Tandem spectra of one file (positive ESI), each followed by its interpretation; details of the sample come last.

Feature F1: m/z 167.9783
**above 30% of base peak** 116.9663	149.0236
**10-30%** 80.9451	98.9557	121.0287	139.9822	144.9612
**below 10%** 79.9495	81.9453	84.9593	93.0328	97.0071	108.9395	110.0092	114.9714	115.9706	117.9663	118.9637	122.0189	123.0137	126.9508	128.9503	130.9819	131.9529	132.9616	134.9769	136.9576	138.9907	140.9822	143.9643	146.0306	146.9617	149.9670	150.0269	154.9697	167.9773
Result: Likely inorganic or metal-containing ion. Confidence 0.80. Elutes at 3.0 min.

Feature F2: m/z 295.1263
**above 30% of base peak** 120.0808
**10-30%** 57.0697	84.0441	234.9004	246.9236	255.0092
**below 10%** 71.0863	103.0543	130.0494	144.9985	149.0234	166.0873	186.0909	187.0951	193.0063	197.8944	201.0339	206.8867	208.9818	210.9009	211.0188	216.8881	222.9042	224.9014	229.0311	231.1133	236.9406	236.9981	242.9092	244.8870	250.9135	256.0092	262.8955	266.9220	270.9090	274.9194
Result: Main product ions: 120.0808 C8H10N+, 84.0441 C4H6NO+, 57.0697 C4H9+. Tentatively Glutamylphenylalanine, NC(CCC(=O)NC(Cc1ccccc1)C(=O)O)C(=O)O (C14H18N2O5, [M+H]+). Confidence 0.56. Elutes at 3.0 min.
Structure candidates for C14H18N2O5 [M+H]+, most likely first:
  Glutamylphenylalanine, NC(CCC(=O)NC(Cc1ccccc1)C(=O)O)C(=O)O, p=0.56
  none of these, p=0.44

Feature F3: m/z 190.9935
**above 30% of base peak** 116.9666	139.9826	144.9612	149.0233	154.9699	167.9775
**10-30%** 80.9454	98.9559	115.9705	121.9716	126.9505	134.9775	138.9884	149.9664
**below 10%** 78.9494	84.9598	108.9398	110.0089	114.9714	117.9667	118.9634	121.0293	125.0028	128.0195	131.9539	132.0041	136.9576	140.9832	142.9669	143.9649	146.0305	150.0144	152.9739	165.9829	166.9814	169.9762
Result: Likely inorganic or metal-containing ion. Confidence 0.80. Elutes at 3.1 min.

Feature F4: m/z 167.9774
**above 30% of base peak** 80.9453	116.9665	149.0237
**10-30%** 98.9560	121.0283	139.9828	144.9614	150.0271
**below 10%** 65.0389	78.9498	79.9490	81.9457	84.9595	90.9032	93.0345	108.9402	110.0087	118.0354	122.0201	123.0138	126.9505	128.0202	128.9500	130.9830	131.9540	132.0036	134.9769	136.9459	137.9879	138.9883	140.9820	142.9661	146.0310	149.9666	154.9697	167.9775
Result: Likely inorganic or metal-containing ion. Confidence 0.80. Elutes at 3.1 min.

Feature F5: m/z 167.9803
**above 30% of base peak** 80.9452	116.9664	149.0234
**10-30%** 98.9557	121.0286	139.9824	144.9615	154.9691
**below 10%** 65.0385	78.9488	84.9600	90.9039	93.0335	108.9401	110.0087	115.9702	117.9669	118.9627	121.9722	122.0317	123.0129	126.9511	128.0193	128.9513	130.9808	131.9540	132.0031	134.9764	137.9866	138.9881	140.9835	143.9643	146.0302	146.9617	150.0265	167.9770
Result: Likely inorganic or metal-containing ion. Confidence 0.80. Elutes at 3.6 min.

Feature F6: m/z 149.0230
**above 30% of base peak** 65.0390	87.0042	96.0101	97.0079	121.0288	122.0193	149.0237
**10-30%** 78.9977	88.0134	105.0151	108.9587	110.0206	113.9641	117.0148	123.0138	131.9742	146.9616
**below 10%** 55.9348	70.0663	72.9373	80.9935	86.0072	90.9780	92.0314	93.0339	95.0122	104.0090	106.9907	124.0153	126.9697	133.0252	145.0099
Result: Losses from the precursor: CO to 121.0288. Assigned ions: 121.0288 C7H5O2+, 93.0339 C6H5O+, 65.0390 C5H5+. Ion formula C8H5O3+; adduct and structure open. Much of the strong signal is not assigned to this ion. Elutes at 3.6 min.

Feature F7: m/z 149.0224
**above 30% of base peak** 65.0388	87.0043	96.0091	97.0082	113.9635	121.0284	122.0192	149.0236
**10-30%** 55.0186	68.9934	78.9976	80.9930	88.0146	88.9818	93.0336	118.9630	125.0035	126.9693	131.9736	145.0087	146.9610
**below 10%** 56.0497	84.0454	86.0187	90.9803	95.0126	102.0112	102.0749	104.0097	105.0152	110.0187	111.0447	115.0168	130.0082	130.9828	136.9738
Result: Losses from the precursor: CO to 121.0284. Assigned ions: 121.0284 C7H5O2+, 95.0126 C5H3O2+, 93.0336 C6H5O+, 65.0388 C5H5+. Ion formula C8H5O3+; adduct and structure open. Elutes at 3.6 min.

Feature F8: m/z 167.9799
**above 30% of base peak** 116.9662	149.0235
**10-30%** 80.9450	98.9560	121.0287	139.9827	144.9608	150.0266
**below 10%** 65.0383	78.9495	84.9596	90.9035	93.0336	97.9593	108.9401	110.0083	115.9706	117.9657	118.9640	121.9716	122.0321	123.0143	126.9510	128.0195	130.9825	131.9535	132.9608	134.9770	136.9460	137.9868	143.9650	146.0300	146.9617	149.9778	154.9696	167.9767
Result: Likely inorganic or metal-containing ion. Confidence 0.80. Elutes at 3.7 min.

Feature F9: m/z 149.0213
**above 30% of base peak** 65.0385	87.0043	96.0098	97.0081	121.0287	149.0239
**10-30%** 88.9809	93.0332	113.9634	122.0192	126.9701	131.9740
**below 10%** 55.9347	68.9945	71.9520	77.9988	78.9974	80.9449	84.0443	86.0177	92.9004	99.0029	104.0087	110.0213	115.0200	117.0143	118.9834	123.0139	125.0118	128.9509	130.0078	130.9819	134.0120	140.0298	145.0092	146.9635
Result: Fragments: 121.0287 C7H5O2+, 93.0332 C6H5O+, 65.0385 C5H5+. Ion formula C8H5O3+; adduct and structure open. Elutes at 3.8 min.

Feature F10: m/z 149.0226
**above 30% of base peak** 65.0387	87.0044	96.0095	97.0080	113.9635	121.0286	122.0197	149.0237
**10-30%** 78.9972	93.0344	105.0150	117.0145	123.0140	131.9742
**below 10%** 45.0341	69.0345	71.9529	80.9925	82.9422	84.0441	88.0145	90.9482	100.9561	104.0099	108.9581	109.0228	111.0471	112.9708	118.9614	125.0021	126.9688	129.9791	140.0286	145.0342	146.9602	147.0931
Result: Losses from the precursor: CO to 121.0286. Fragment formulas: 121.0286 C7H5O2+, 93.0344 C6H5O+, 65.0387 C5H5+. Ion formula C8H5O3+; adduct and structure open. Elutes at 3.8 min.

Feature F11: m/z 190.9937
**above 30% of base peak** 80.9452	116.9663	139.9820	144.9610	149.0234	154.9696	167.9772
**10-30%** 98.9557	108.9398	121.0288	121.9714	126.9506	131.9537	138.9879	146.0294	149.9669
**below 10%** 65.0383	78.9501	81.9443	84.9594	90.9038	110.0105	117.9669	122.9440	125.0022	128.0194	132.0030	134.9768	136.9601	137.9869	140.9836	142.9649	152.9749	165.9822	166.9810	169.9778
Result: Likely inorganic or metal-containing ion. Confidence 0.80. Elutes at 3.8 min.

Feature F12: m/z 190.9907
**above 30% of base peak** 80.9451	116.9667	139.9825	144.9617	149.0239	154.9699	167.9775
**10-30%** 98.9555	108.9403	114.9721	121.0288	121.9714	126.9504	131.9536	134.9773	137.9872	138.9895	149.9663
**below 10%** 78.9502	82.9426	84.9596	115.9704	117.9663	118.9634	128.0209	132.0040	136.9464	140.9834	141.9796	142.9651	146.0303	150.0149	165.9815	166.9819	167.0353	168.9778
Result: Likely calcium adduct ion: CaC4H9NO3S+. Confidence 0.61. Elutes at 3.9 min.

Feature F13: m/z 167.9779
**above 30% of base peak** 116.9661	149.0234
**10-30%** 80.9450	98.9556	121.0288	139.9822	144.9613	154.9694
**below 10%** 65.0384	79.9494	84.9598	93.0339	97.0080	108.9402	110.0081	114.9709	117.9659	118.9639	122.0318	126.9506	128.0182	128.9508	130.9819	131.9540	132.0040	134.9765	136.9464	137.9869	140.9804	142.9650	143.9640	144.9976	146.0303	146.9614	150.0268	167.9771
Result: Likely inorganic or metal-containing ion. Confidence 0.80. Elutes at 3.9 min.

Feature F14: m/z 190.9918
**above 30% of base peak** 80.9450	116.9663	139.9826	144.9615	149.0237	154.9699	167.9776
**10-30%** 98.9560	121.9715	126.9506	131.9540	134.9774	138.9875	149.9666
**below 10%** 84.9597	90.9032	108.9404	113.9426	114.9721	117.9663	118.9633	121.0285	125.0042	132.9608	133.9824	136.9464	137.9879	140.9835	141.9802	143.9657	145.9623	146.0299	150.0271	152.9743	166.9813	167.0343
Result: Likely calcium adduct ion: CaC4H9NO3S+. Confidence 0.61. Elutes at 4.0 min.

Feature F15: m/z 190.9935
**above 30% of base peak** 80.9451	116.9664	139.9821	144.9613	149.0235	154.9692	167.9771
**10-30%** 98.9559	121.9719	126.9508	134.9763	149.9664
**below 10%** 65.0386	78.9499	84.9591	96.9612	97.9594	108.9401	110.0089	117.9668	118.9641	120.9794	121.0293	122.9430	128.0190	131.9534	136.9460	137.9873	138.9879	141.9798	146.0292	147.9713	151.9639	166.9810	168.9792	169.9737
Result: Likely inorganic or metal-containing ion. Confidence 0.80. Elutes at 4.0 min.

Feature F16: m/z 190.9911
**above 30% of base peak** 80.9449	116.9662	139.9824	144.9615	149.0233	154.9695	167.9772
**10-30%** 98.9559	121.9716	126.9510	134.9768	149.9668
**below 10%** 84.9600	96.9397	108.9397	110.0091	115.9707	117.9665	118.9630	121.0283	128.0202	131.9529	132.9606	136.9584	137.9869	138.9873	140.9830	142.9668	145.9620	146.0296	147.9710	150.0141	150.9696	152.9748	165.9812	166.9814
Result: Likely calcium adduct ion: CaC4H9NO3S+. Confidence 0.61. Elutes at 4.2 min.

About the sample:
Sample origin: Taonia atomaria
Mass spectrometer: LCMS-qTOF
Study design: Surface metabolites of the brown alga Taonia atomaria were extracted by a brief methanol rinse and profiled by LC-MS as part of the COHESION project.
Preparation in this study: Algal surface extracted for 5 seconds with methanol; analysed by LC-qTOF mass spectrometry.
Material: algal surface extract
Extract: methanol, 5 s surface rinse
Title: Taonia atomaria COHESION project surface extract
Keywords: Seaweed, Surface, Brown algae, Surface metabolites
